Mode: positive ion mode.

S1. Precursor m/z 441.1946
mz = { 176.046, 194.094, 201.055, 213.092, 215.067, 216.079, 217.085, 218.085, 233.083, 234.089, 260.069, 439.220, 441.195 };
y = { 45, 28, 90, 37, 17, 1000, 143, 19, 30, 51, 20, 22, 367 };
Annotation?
[M+Na]+ of C23H30O7; best candidate, uncertain: C=CCc1cc(OC)c(OC(C)C(O)c2cc(OC)c(OC)c(OC)c2)c(OC)c1. Estimated probability 0.64. Elutes at 401 s.
Candidates for C23H30O7 [M+Na]+, with the chance of each: C=CCc1cc(OC)c(OC(C)C(O)c2cc(OC)c(OC)c(OC)c2)c(OC)c1, p=0.64; something else, p=0.36

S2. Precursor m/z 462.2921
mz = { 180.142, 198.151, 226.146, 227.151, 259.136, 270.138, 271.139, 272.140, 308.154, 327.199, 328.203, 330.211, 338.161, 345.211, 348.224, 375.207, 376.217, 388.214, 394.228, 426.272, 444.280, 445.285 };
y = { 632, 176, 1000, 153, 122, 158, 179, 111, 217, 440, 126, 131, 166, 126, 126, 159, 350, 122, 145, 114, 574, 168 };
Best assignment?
Neutral losses: H2O to 444.280, 2 H2O to 426.272, C5H8 to 394.228. Elutes at 416 s.

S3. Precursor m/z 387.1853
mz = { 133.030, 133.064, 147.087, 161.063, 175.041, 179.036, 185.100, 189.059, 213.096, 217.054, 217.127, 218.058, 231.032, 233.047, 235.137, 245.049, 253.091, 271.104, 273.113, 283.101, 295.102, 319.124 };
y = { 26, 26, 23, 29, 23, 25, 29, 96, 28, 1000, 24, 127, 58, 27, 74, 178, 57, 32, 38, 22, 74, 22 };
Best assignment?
Tentative formulas, best first: C20H24FN4O3+, score 0.10. Elutes at 331 s.

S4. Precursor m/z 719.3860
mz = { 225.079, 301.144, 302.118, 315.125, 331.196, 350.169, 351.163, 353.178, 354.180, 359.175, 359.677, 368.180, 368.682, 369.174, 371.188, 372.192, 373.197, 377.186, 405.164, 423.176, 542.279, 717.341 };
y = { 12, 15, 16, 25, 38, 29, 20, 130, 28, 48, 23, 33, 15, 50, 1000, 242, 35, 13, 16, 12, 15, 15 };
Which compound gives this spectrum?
Assigned ions: 369.174 C22H25O5+, 359.175 C17H27O8+. Best ion formula, uncertain: C40H56NaO10+. Likely class: Prenol lipids. Estimated probability 0.88. Elutes at 408 s.

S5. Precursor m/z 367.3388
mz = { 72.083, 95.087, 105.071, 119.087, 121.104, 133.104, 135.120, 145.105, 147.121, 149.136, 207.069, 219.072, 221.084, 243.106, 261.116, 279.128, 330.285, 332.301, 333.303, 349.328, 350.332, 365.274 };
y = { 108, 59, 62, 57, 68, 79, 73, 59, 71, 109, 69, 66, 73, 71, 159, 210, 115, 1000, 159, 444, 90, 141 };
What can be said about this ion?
Neutral losses: H2O to 349.328, H2O + NH3 to 332.301. Small ions: 121.104 C9H13+, 119.087 C9H11+, 105.071 C8H9+, 95.087 C7H11+, 72.083 C4H10N+. Elutes at 338 s.

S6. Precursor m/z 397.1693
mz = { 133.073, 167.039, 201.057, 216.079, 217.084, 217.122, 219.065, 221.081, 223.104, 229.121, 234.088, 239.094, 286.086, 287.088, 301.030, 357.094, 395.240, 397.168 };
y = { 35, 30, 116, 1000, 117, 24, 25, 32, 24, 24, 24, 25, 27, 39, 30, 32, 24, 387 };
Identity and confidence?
[M+Na]+ of C21H26O6, probably C=CCc1cc(OC)c(OC(C)C(O)c2ccc(O)c(OC)c2)c(OC)c1. Estimated probability 0.76. Elutes at 372 s.
Candidates for C21H26O6 [M+Na]+, with the chance of each: C=CCc1cc(OC)c(OC(C)C(O)c2ccc(O)c(OC)c2)c(OC)c1, p=0.76; something else, p=0.24

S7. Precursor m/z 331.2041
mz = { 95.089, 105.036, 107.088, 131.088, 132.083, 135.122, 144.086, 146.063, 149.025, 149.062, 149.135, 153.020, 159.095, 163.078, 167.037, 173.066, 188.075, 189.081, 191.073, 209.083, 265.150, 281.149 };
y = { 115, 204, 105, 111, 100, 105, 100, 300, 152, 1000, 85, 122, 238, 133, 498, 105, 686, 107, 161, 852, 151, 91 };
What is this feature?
Best ion formula, uncertain: C19H27N2O3+. The call may need more than this one scan. Some main peaks are unassigned, so the spectrum may be mixed. Elutes at 362 s.

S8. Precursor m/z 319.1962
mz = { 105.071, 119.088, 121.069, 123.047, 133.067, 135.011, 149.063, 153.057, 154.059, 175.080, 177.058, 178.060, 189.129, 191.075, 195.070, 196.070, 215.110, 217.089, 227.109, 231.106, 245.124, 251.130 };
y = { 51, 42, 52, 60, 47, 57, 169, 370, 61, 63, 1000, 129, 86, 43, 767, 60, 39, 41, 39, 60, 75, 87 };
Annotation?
Small ions: 105.071 C8H9+. Tentative formulas, best first: C16H31O4S+, score 0.28. Elutes at 349 s.

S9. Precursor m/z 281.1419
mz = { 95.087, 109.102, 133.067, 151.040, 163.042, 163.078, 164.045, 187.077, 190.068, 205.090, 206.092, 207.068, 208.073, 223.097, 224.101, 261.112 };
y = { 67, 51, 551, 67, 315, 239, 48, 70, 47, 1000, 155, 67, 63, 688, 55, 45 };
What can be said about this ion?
Best ion formula, uncertain: C15H21O5+. Estimated probability 0.73. Elutes at 412 s.

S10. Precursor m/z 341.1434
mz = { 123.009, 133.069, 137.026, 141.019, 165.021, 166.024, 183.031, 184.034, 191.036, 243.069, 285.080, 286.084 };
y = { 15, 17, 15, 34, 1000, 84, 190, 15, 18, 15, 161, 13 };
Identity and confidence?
Neutral losses: C4H8 to 285.080. Likely 6-Prenylnaringenin, CC(C)=CCc1c(O)cc2c(c1O)C(=O)CC(c1ccc(O)cc1)O2 or a close isomer (C20H20O5, [M+H]+). Likely class: Flavonoids. Estimated probability 0.88. Elutes at 390 s.
Candidates for C20H20O5 [M+H]+, with the chance of each: 8-Prenylnaringenin, CC(C)=CCc1c(O)cc(O)c2c1OC(c1ccc(O)cc1)CC2=O, p=0.30; 6-Prenylnaringenin, CC(C)=CCc1c(O)cc2c(c1O)C(=O)CC(c1ccc(O)cc1)O2, p=0.21; something else, p=0.49

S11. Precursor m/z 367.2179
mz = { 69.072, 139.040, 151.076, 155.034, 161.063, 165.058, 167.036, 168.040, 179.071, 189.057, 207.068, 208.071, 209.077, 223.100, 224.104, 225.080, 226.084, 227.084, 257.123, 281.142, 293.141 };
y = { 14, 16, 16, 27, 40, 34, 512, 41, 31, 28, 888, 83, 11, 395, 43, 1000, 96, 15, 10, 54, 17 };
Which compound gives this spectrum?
Peaks explained: 281.142 C15H21O5+, 223.100 C12H15O4+, 207.068 C11H11O4+, 167.036 C8H7O4+. Likely formula C20H30O6 ([M+H]+, ion C20H31O6+). Estimated probability 0.96. Elutes at 380 s.

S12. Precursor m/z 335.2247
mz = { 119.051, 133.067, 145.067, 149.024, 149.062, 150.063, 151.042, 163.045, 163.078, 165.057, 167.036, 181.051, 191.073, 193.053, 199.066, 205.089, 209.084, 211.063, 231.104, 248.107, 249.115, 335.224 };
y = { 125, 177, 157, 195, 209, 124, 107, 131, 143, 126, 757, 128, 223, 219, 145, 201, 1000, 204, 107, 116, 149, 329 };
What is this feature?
Main product ions: 209.084 C11H13O4+, 205.089 C12H13O3+, 191.073 C11H11O3+, 167.036 C8H7O4+, 149.062 C9H9O2+, 149.024 C8H5O3+. Best ion formula, uncertain: C20H31O4+. Estimated probability 0.86. Elutes at 363 s.

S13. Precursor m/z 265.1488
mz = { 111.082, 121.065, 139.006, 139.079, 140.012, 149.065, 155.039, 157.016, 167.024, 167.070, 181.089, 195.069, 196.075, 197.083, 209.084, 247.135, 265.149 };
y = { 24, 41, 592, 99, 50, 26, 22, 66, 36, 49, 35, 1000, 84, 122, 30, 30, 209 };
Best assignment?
Tentative formulas, best first: C12H25O4S+, score 0.37; C15H22ClN2+, score 0.12. Elutes at 339 s.

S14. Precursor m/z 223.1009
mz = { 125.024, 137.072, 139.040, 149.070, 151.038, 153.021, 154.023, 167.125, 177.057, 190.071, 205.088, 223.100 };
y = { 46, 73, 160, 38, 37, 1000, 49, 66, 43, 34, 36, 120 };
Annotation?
Tentative formulas, best first: C9H19O4S+, score 0.13. Elutes at 336 s.

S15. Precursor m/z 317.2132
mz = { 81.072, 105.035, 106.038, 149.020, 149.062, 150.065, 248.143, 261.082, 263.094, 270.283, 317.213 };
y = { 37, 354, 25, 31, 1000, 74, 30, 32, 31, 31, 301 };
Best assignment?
Tentative formulas, best first: C20H29O3+, score 0.68. Elutes at 393 s.

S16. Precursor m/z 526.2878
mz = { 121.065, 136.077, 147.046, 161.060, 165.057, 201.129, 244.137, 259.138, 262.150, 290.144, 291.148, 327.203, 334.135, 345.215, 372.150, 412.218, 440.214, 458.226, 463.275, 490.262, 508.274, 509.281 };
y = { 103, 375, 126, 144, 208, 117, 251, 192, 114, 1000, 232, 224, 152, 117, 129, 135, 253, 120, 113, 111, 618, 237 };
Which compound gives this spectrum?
Neutral losses: H2O to 508.274, C5H8 to 458.226. Tentative formulas, best first: C27H44NO7S+, score 0.61. Assuming C27H44NO7S+: fragment formulas: 508.274 C27H42NO6S+, 440.214 C22H34NO6S+, 290.144 C13H24NO4S+, 136.077 C8H10NO+. Elutes at 384 s.

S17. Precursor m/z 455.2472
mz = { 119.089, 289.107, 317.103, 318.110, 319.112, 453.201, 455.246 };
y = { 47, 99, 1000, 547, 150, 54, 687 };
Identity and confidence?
Best ion formula, uncertain: C25H36NaO6+. Elutes at 370 s.

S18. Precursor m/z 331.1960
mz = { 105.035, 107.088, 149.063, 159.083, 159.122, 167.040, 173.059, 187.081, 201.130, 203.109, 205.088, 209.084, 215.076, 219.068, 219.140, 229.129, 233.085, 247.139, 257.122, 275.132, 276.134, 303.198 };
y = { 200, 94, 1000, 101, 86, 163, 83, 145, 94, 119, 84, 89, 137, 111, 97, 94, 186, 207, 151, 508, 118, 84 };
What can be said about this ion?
Neutral losses: C4H8 to 275.132. Tentative formulas, best first: C17H31O4S+, score 0.29. Elutes at 366 s.

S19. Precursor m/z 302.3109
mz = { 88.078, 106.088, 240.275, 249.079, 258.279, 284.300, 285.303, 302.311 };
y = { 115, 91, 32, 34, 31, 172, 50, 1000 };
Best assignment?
Neutral losses: H2O to 284.300. Elutes at 387 s.

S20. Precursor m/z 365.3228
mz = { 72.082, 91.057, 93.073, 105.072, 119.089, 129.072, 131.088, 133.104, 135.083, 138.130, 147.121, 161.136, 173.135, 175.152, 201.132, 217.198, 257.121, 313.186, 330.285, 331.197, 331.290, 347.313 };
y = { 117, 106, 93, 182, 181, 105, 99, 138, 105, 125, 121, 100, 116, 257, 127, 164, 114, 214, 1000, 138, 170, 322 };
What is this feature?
Neutral losses: H2O to 347.313, H2O + NH3 to 330.285. Small ions: 72.082 C4H10N+. Elutes at 343 s.

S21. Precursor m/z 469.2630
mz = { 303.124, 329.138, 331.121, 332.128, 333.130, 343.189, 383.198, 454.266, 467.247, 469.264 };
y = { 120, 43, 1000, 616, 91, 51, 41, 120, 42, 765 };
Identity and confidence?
Likely formula C26H38O6 ([M+Na]+, ion C26H38NaO6+). Elutes at 388 s.

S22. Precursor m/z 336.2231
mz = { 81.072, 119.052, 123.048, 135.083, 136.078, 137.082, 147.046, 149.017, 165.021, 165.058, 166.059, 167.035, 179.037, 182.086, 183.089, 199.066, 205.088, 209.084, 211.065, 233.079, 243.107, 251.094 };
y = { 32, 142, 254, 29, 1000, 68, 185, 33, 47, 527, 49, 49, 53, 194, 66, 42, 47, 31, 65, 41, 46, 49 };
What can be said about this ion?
Assigned ions: 205.088 C12H13O3+, 167.035 C8H7O4+, 165.021 C8H5O4+, 147.046 C9H7O2+, 136.078 C8H10NO+. [M+H]+ of C19H29NO4, probably C10:0 N-Acyl Tyrosine, CCCCCCCCCC(=O)NC(Cc1ccc(O)cc1)C(=O)O. Likely class: Carboxylic acids and derivatives. Estimated probability 0.74. Elutes at 364 s.
Candidates for C19H29NO4 [M+H]+, with the chance of each: C10:0 N-Acyl Tyrosine, CCCCCCCCCC(=O)NC(Cc1ccc(O)cc1)C(=O)O, p=0.74; something else, p=0.26

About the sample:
Source given for the study: food fermentation metagenome
Acquired on: maXis
Preparation in this study: Ethanol extraction of fermented liquids; C18 reversed-phase UHPLC, Bruker maXis Impact, positive polarity LC-MS/MS.
Sample: material: Beer; setting: beverage; food ontology: complex; extract: ethanol; method: C18 RP-UHPLC, positive mode, maXis Impact
Data set: GFOP - Food - Plate3 fermentedLQ
